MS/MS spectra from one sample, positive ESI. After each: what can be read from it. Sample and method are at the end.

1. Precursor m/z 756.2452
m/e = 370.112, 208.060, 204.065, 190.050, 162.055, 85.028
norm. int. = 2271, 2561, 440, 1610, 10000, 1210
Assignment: By mass alone: 85.028 C4H5O2+. Formula candidates: C44H38NO11+ 0.20. CE 27.5.

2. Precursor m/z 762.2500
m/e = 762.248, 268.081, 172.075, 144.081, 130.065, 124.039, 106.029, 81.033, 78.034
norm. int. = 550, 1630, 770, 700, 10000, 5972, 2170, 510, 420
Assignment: By mass alone: 144.081 C10H10N+, 130.065 C9H8N+, 124.039 C6H6NO2+, 81.033 C5H5O+. CE 27.5.

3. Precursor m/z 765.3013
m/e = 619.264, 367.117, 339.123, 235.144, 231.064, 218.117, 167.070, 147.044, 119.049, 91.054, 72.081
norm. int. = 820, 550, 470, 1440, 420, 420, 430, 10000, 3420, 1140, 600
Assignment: By mass alone: 91.054 C7H7+, 72.081 C4H10N+. CE 27.5.

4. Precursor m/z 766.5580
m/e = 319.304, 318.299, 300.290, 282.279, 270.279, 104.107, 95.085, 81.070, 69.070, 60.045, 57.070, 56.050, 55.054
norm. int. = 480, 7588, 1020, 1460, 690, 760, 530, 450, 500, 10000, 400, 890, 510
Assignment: By mass alone: 104.107 C5H14NO+, 95.085 C7H11+, 60.045 C2H6NO+, 56.050 C3H6N+, 55.054 C4H7+. CE 27.5.

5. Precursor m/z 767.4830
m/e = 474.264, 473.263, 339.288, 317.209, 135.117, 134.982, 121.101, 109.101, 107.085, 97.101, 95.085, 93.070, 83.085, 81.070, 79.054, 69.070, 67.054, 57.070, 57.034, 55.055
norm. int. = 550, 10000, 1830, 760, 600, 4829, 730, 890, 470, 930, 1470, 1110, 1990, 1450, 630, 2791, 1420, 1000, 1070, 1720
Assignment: By mass alone: 135.117 C10H15+, 121.101 C9H13+, 109.101 C8H13+, 97.101 C7H13+, 95.085 C7H11+, 93.070 C7H9+, 83.085 C6H11+, 81.070 C6H9+, 79.054 C6H7+, 69.070 C5H9+, 67.054 C5H7+, 57.070 C4H9+, 57.034 C3H5O+, 55.055 C4H7+. CE 27.5.

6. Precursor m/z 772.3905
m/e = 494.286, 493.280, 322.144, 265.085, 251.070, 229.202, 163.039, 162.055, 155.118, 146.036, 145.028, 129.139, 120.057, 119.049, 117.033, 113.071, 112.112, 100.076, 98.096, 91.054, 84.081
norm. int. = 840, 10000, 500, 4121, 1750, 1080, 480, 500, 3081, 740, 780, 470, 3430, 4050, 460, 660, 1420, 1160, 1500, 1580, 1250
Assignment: By mass alone: 155.118 C8H15N2O+, 113.071 C5H9N2O+, 112.112 C7H14N+, 100.076 C5H10NO+, 98.096 C6H12N+, 91.054 C7H7+, 84.081 C5H10N+. CE 27.5.

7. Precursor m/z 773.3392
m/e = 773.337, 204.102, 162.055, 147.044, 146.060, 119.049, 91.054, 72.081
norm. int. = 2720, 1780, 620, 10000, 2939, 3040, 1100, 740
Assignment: By mass alone: 91.054 C7H7+, 72.081 C4H10N+. CE 27.5.

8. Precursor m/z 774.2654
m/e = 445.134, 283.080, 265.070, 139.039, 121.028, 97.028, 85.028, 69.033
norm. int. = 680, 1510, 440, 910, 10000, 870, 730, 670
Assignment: By mass alone: 139.039 C7H7O3+, 97.028 C5H5O2+, 85.028 C4H5O2+, 69.033 C4H5O+. CE 27.5.

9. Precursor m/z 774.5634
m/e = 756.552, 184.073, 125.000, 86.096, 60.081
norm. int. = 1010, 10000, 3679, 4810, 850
ion = C42H79NO8P+ (H2O lost), C5H15NO4P+, C2H6O4P+, C5H12N+, C3H10N+
Assignment: Ion C42H81NO9P+, likely [M+H]+ of C42H80NO9P; structure open. Likely class: Glycerophospholipids. CE 27.5.

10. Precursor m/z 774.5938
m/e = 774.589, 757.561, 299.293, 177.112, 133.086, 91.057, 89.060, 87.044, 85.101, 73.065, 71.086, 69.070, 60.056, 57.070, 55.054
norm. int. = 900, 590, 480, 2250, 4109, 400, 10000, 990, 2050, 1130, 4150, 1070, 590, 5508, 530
ion = precursor, -, -, C8H17O4+, C6H13O3+, -, C4H9O2+, C4H7O2+, C6H13+, C4H9O+, C5H11+, C5H9+, -, C4H9+, C4H7+
Assignment: Tentatively CCCCCCCCCCCCCCCOCCOCCOCCOCCOCCOCCOCCOCCOCCOCCOCCOCCO or a related isomer (C39H80O13, [M+NH4]+). Likely class: Organooxygen compounds. CE 27.5.
Chance of each structure for C39H80O13 [M+NH4]+: CCCCCCCCCCCCCCCOCCOCCOCCOCCOCCOCCOCCOCCOCCOCCOCCOCCO, p=56%; not listed, p=44%

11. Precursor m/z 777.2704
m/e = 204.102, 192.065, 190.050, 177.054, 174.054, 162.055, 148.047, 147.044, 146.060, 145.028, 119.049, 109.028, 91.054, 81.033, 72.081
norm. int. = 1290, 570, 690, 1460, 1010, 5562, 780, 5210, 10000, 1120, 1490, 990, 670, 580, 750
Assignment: By mass alone: 109.028 C6H5O2+, 91.054 C7H7+, 81.033 C5H5O+, 72.081 C4H10N+. CE 27.5.

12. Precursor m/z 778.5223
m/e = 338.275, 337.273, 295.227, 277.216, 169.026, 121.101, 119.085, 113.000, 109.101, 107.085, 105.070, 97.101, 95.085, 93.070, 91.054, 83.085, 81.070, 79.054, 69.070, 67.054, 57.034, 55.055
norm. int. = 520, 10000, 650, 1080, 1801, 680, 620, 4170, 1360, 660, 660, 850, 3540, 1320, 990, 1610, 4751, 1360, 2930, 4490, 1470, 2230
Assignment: By mass alone: 121.101 C9H13+, 119.085 C9H11+, 109.101 C8H13+, 107.085 C8H11+, 105.070 C8H9+, 97.101 C7H13+, 95.085 C7H11+, 93.070 C7H9+, 91.054 C7H7+, 83.085 C6H11+, 81.070 C6H9+, 79.054 C6H7+, 69.070 C5H9+, 67.054 C5H7+, 57.034 C3H5O+, 55.055 C4H7+. CE 27.5.

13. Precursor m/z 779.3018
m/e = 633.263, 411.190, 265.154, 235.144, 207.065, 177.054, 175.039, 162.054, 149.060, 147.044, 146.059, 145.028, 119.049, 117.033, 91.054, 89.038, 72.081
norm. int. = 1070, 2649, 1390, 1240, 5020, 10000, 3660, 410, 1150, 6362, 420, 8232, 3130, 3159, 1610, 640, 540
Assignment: By mass alone: 91.054 C7H7+, 89.038 C7H5+, 72.081 C4H10N+. CE 27.5.

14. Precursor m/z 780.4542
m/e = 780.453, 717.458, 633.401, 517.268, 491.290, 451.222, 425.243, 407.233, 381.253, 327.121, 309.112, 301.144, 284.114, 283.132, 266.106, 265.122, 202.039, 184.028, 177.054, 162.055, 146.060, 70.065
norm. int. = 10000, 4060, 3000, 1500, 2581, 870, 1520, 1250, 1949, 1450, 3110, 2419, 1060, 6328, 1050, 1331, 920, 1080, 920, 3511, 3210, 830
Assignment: By mass alone: 70.065 C4H8N+. CE 27.5.

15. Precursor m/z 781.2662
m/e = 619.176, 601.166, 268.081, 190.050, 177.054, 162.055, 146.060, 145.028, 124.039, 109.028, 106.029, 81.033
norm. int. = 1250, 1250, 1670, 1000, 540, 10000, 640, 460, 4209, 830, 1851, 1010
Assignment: By mass alone: 124.039 C6H6NO2+, 109.028 C6H5O2+, 81.033 C5H5O+. CE 27.5.

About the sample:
Study organism: Zea mays
Mass spectrometer: Q Exactive
Data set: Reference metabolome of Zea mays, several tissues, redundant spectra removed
